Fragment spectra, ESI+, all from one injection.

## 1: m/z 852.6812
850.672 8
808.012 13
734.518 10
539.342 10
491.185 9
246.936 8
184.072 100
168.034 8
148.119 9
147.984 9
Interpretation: A weak lead: PC O-42:4, C50H94NO7P, [M+H]+. Confidence 0.57. tR 467 s.

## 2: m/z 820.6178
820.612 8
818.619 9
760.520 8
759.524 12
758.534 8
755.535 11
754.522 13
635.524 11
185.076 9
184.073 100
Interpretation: Likely the lipid PC O-40:6 (C48H86NO7P, [M+H]+). Confidence 0.74. tR 603 s.

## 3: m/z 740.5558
740.551 9
682.489 9
681.542 12 C40H76NO5P+•
556.503 8
537.511 10
361.279 17
185.076 12
184.073 100
166.944 8
117.071 8
Interpretation: Likely the lipid PC O-34:4 (C42H78NO7P, [M+H]+). Confidence 0.74. tR 579 s.

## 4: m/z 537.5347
340.357 8 C22H46NO+
303.818 8
299.305 10 C18H39N2O+
283.283 9
282.312 8
282.279 100 C18H36NO+
281.294 8 C18H37N2+
147.016 18
124.894 8
88.076 8 C4H10NO+
Interpretation: Likely formula C34H68N2O2 ([M+H]+, ion C34H69N2O2+). Class: Fatty Acyls. Confidence 0.74. tR 625 s.
Ranked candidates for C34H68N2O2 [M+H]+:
- N-[2-(hexadecanoylamino)ethyl]hexadecanamide, CCCCCCCCCCCCCCCC(=O)NCCNC(=O)CCCCCCCCCCCCCCC, p=0.38
- 2-hexyl-N-[2-(2-hexyldecanoylamino)ethyl]decanamide, CCCCCCCCC(CCCCCC)C(=O)NCCNC(=O)C(CCCCCC)CCCCCCCC, p=0.09
- not listed, p=0.53

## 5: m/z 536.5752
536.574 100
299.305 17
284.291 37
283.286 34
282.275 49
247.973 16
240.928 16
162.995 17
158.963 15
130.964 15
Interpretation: Tentative composition C36H74NO+. Some main peaks are unassigned, so the spectrum may be mixed. tR 705 s.

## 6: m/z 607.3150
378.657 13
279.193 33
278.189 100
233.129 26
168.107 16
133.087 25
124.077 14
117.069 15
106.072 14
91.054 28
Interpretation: No annotation. tR 296 s.

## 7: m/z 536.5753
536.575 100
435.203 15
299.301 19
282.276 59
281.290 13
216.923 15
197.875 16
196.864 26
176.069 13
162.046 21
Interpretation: Tentative composition C36H74NO+. A better scan would help confirm this. Some main peaks are unassigned, so the spectrum may be mixed. tR 704 s.

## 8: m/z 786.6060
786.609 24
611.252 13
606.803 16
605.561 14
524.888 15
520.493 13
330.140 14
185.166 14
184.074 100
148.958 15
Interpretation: Tentative composition C44H85NO8P+. A better scan would help confirm this. tR 365 s.

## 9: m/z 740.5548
740.552 12
681.486 19 C39H70O7P+ loss of C3H9N
536.516 13
361.277 16 C26H35N+•
337.265 9
185.074 18
184.103 10
184.072 100
146.982 11
86.094 10
Interpretation: Likely formula C42H78NO7P ([M+H]+, ion C42H79NO7P+). Class: Glycerophospholipids. Confidence 0.74. tR 583 s.

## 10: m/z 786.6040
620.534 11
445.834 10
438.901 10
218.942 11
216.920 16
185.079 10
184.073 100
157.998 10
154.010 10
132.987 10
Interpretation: Tentative composition C44H85NO8P+. A better scan would help confirm this. Confidence 0.79. tR 666 s.

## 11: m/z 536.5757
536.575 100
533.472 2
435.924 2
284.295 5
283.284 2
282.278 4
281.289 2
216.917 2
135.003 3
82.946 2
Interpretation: Tentative composition C36H74NO+. tR 732 s.

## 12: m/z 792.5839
790.650 12
726.554 16
607.547 19
606.544 14 C38H72NO4+
605.549 49 C39H73O4+
371.163 13
259.147 13
186.079 11
184.073 100
160.113 12
Interpretation: Tentative composition C46H83NO7P+. A better scan would help confirm this. Confidence 0.69. tR 450 s.

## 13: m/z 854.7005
798.697 10
610.810 10
488.707 10
421.877 11
291.183 10 C17H25NO3+•
258.981 10
184.074 100
146.981 12
122.024 12 C6H4NO2+
98.981 11
Interpretation: Likely formula C50H96NO7P ([M+H]+, ion C50H97NO7P+). A better scan would help confirm this. Confidence 0.70. tR 482 s.

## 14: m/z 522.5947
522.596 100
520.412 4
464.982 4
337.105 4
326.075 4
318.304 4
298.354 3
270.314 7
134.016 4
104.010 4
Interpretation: Tentative composition C36H76N+. tR 546 s.

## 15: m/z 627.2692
336.120 13 C17H20O7+•
315.143 12
314.139 30 C18H20NO4+
313.131 19 C18H19NO4+•
309.163 5 C24H21+
286.107 20 C16H16NO4+
285.098 5 C13H17O7+
270.099 5
269.099 10
268.095 100 C16H14NO3+
Interpretation: Tentative composition C36H39N2O8+. Confidence 0.57. tR 355 s.
Ranked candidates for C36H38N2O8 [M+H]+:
- CCOC(=O)C(C1=NCCCCC1)=C(O)c1ccccc1C(=O)N1CCCCC=C1C(C(=O)OCC)=C1OC(=O)c2ccccc21, p=0.13
- CCOC(=O)C(C1=CCCCCN1C(=O)c1ccccc1C(=O)C(C(=O)OCC)C1=NCCCCC1)=C1OC(=O)c2ccccc21, p=0.07
- not listed, p=0.80

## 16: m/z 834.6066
775.531 17
770.511 19
652.607 18
652.525 13
648.579 14
474.375 21
433.930 13
241.085 14 C15H13O3+
184.072 100
146.985 21 C6H4KO2+
Interpretation: Tentative composition C47H90KNO6P+. This ion alone may not settle the call. Confidence 0.54. tR 527 s.

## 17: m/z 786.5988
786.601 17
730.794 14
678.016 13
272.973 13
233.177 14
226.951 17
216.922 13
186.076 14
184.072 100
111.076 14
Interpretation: Tentative composition C44H85NO8P+. tR 667 s.

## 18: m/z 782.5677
721.472 8
599.476 11
597.488 15
216.921 11
200.949 9
184.072 100
162.051 8
146.982 9
95.086 8 C7H11+
87.042 8
Interpretation: Likely the lipid PC 36:4 (C44H80NO8P, [M+H]+). Confidence 0.74. tR 628 s.

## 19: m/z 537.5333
534.308 13
299.304 26 C18H39N2O+
283.280 26
282.278 100 C18H36NO+
281.292 19
217.130 9
176.068 14
90.979 9
82.944 9
80.948 10
Interpretation: Likely formula C34H68N2O2 ([M+H]+, ion C34H69N2O2+). Class: Fatty Acyls. Confidence 0.74. tR 627 s.
Ranked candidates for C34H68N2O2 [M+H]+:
- N-[2-(hexadecanoylamino)ethyl]hexadecanamide, CCCCCCCCCCCCCCCC(=O)NCCNC(=O)CCCCCCCCCCCCCCC, p=0.38
- 2-hexyl-N-[2-(2-hexyldecanoylamino)ethyl]decanamide, CCCCCCCCC(CCCCCC)C(=O)NCCNC(=O)C(CCCCCC)CCCCCCCC, p=0.04
- not listed, p=0.58

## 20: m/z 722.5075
666.483 37
585.523 32 C37H70NaO3+
542.492 46
438.302 27
361.272 35
337.274 31 C21H37O3+
184.071 100
169.095 20
164.004 21
86.098 21
Interpretation: Tentative composition C39H74NNaO7P+. The call may need more than this one scan. Confidence 0.69. tR 507 s.

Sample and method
Acquired on: maXis
This injection: run type: pooled QC; method: C18 reversed-phase, positive ESI, maXis qTOF
Data set: Cross Sectional CF Sputum Samples
